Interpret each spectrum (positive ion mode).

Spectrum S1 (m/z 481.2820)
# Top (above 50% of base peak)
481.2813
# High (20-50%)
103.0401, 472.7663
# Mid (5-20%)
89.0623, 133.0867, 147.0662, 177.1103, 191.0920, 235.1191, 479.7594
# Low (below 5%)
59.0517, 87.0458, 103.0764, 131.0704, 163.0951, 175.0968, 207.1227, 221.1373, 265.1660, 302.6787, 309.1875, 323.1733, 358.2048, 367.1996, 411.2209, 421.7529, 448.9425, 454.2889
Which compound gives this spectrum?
Low-mass fragments fit 133.0867 C6H13O3+, 103.0764 C5H11O2+. Possible markers: 133.0867 (polyethylene glycol unit). Eluted at 0.3 min.

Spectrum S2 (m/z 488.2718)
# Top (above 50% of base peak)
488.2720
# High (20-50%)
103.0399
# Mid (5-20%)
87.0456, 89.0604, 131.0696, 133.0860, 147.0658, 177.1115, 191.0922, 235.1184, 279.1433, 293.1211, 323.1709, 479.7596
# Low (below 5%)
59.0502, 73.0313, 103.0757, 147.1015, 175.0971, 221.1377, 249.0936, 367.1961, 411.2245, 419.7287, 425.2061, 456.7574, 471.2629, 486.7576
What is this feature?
Ion formula probably C20H42NO12+. Confidence 0.52. Eluted at 0.3 min.
Candidates for C20H38O12 [M+NH4]+, with the chance of each: O=C(O)CCOCCOCCOCCOCCOCCOCCOCCOCCC(=O)O 15%; COC(=O)CCOCCOCCOCCOCCOCCOCCOCCOCC(=O)O 6%; CC(=O)OCCOCCOCCOCCOCCOCCOCCOCCOCC(=O)O 5%; not listed 74%
Peaks: 488.2720 C20H42NO12+ precursor; 411.2245 C18H35O10+; 367.1961 C16H31O9+; 323.1709 C14H27O8+; 279.1433 C12H23O7+; 235.1184 C10H19O6+; 191.0922 C8H15O5+; 175.0971 C8H15O4+; 147.1015 C7H15O3+; 147.0658 C6H11O4+; 133.0860 C6H13O3+; 103.0757 C5H11O2+; 103.0399 C4H7O3+; 89.0604 C4H9O2+; 59.0502 C3H7O+

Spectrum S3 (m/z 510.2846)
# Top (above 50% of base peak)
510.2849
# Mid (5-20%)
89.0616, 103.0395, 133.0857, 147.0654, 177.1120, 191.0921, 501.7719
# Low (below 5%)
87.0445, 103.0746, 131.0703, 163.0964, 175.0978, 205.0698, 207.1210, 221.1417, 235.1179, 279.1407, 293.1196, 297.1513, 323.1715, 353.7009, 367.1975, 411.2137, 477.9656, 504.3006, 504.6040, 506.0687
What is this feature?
Low-mass fragments fit 103.0395 C4H7O3+, 87.0445 C4H7O2+. Eluted at 0.3 min.

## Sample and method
Source given for the study: Homo sapiens/Rattus norvegicus
Method: QTOF positive mode
Project: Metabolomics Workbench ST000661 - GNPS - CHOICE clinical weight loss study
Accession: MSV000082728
